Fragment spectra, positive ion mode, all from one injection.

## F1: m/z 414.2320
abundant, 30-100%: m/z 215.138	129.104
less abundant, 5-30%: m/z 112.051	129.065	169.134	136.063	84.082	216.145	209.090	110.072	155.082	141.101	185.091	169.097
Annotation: C18H32N5O6+; most likely C18H31N5O6 as [M+H]+. No structure assigned. A better scan would help confirm this. Observed at 148 s.
Peak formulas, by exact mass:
- m/z 112.051 C4H6N3O+
- m/z 136.063 C7H8N2O+•
- m/z 141.101 C7H13N2O+
- m/z 155.082 C7H11N2O2+
- m/z 169.097 C8H13N2O2+
- m/z 169.134 C9H17N2O+
- m/z 215.138 C10H19N2O3+
- m/z 216.145 C8H18N5O2+
Structure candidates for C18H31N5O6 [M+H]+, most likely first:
- CC(NC(=O)C(N)CCC(N)=O)C(=O)N1CCCC1C(=O)NC(C(=O)O)C(C)C (in silico): 0.06
- CC(N)C(=O)NC(CCC(N)=O)C(=O)N1CCCC1C(=O)NC(C(=O)O)C(C)C (in silico): 0.04
- none of these: 0.90

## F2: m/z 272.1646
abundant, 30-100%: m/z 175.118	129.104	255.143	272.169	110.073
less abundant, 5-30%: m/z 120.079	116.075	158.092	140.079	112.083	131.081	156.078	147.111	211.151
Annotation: No confident match or formula. Observed at 148 s.

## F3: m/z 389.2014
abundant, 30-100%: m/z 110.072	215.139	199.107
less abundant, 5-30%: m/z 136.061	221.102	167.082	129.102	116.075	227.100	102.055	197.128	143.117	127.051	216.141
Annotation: Tentative composition C16H29N4O7+. A better scan would help confirm this. Observed at 148 s.
Peak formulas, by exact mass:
- m/z 102.055 C4H8NO2+
- m/z 129.102 C6H13N2O+
- m/z 136.061 C4H10NO4+
- m/z 143.117 C7H15N2O+
- m/z 167.082 C8H11N2O2+
- m/z 197.128 C10H17N2O2+
- m/z 199.107 C9H15N2O3+
- m/z 215.139 C10H19N2O3+
- m/z 221.102 C9H17O6+

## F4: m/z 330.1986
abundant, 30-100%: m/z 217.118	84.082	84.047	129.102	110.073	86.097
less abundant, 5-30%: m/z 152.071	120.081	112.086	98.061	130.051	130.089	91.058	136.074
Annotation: Tentative composition C15H28N3O5+. A better scan would help confirm this. Observed at 149 s.
Peak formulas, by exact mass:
- m/z 86.097 C5H12N+
- m/z 112.086 C5H10N3+
- m/z 120.081 C8H10N+
- m/z 129.102 C6H13N2O+
- m/z 130.051 C5H8NO3+
- m/z 152.071 C8H10NO2+
- m/z 217.118 C9H17N2O4+
Structure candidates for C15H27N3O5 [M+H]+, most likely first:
- Ile-Thr-Pro, CCC(C)C(N)C(=O)NC(C(=O)N1CCCC1C(=O)O)C(C)O: 0.11
- Ile-Pro-Thr, CCC(C)C(N)C(=O)N1CCCC1C(=O)NC(C(=O)O)C(C)O: 0.10
- Leu-Thr-Pro, CC(C)CC(N)C(=O)NC(C(=O)N1CCCC1C(=O)O)C(C)O: 0.06
- Leu-Pro-Thr, CC(C)CC(N)C(=O)N1CCCC1C(=O)NC(C(=O)O)C(C)O: 0.06
- none of these: 0.67

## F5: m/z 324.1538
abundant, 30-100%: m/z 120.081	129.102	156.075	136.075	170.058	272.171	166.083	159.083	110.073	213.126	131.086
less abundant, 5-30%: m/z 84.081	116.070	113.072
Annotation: Tentatively Ala-Ser-Phe, CC(N)C(=O)NC(CO)C(=O)NC(Cc1ccccc1)C(=O)O or a related isomer (C15H21N3O5, [M+H]+). A better scan would help confirm this. Observed at 150 s.
Peak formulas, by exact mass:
- m/z 84.081 C5H10N+
- m/z 113.072 C5H9N2O+
- m/z 116.070 C5H10NO2+
- m/z 120.081 C8H10N+
- m/z 129.102 C6H13N2O+
- m/z 131.086 C10H11+
- m/z 136.075 C8H10NO+
- m/z 166.083 C4H12N3O4+
- m/z 170.058 C8H10O4+•
- m/z 213.126 C13H15N3+•
Structure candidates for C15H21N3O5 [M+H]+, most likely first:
- Ala-Ser-Phe, CC(N)C(=O)NC(CO)C(=O)NC(Cc1ccccc1)C(=O)O: 0.63
- none of these: 0.37

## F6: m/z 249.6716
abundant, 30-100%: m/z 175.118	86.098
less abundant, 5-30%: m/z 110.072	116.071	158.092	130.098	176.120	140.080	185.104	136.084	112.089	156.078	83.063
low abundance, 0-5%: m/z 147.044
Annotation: Not annotated. Observed at 151 s.

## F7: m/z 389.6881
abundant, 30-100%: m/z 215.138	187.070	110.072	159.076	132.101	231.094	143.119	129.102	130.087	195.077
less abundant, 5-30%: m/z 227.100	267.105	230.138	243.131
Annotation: Low-mass fragments fit 159.076 C6H11N2O3+, 143.119 C7H15N2O+, 130.087 C6H12NO2+, 129.102 C6H13N2O+. Observed at 151 s.

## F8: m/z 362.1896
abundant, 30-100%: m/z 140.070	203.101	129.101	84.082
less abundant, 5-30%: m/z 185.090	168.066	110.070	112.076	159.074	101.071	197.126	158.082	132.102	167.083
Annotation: C15H28N3O7+; most likely C15H27N3O7 as [M+H]+. No structure assigned. A better scan would help confirm this. Observed at 151 s.
Peak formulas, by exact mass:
- m/z 101.071 C4H9N2O+
- m/z 112.076 C6H10NO+
- m/z 129.101 C6H13N2O+
- m/z 132.102 C6H14NO2+
- m/z 140.070 C7H10NO2+
- m/z 168.066 C8H10NO3+

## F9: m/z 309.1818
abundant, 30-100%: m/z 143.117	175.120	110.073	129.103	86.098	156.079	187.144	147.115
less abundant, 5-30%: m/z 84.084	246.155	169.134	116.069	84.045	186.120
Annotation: Low-mass fragments fit 169.134 C9H17N2O+, 129.103 C6H13N2O+, 84.045 C4H6NO+. Formula candidates: C13H29N2O4S+, score 0.15. Observed at 151 s.

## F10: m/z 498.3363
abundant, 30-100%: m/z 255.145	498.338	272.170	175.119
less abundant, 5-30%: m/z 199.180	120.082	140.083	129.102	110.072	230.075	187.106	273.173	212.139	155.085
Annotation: C23H44N7O5+; most likely C23H43N7O5 as [M+H]+. No structure assigned. Observed at 153 s.
Peak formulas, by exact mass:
- m/z 120.082 C8H10N+
- m/z 129.102 C6H13N2O+
- m/z 140.083 C6H10N3O+
- m/z 155.085 C12H11+
- m/z 175.119 C6H15N4O2+
- m/z 199.180 C11H23N2O+
- m/z 212.139 C10H18N3O2+
- m/z 230.075 C6H10N6O4+•
- m/z 255.145 C11H19N4O3+
- m/z 272.170 C11H22N5O3+
- m/z 498.338 precursor
Structure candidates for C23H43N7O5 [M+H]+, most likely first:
- CCC(C)C(N)C(=O)NC(C(=O)N1CCCC1C(=O)NC(CCCNC(=N)N)C(=O)O)C(C)CC (in silico): 0.05
- CCC(C)C(NC(=O)C(N)CC(C)C)C(=O)N1CCCC1C(=O)NC(CCCNC(=N)N)C(=O)O (in silico): 0.03
- CCC(C)C(N)C(=O)NC(CC(C)C)C(=O)N1CCCC1C(=O)NC(CCCNC(=N)N)C(=O)O (in silico): 0.03
- none of these: 0.89

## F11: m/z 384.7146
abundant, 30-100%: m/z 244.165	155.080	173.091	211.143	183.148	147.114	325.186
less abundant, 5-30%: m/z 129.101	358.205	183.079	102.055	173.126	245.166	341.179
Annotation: Low-mass fragments fit 102.055 C4H8NO2+. Observed at 154 s.

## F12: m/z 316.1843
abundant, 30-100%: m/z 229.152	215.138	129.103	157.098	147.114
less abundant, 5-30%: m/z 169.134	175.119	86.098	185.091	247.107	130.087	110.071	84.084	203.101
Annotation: C14H26N3O5+; most likely C14H25N3O5 as [M+H]+. No structure assigned. Observed at 154 s.

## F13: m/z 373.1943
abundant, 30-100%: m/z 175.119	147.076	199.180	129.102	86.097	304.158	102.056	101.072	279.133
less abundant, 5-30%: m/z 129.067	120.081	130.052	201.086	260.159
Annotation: Tentative composition C17H29N2O7+. Another ion of the same compound would help confirm this. Observed at 155 s.
Peak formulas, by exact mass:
- m/z 86.097 C5H12N+
- m/z 101.072 C4H9N2O+
- m/z 102.056 C4H8NO2+
- m/z 120.081 C8H10N+
- m/z 129.102 C6H13N2O+
- m/z 130.052 C8H6N2+•
- m/z 147.076 C5H11N2O3+
- m/z 199.180 C11H23N2O+
- m/z 201.086 C8H13N2O4+
- m/z 279.133 C14H19N2O4+

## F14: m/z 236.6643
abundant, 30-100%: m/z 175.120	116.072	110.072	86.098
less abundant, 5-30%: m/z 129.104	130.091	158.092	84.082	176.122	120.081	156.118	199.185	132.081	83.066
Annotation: Not annotated. Observed at 155 s.

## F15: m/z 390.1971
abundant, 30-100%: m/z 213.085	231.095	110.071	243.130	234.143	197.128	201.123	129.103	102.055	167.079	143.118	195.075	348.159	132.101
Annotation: Low-mass fragments fit 143.118 C7H15N2O+, 129.103 C6H13N2O+, 110.071 C5H8N3+, 102.055 C4H8NO2+. Observed at 155 s.

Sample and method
Species: Mus musculus
Mass spectrometer: maXis 4G
Study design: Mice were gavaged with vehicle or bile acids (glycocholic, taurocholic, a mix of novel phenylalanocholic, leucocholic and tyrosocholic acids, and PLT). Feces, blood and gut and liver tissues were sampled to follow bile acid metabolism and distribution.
Material: jejunum
Extract: methanol-water (7:3)
Treatment: vehicle
Study: Bile acids gavage experiment
MassIVE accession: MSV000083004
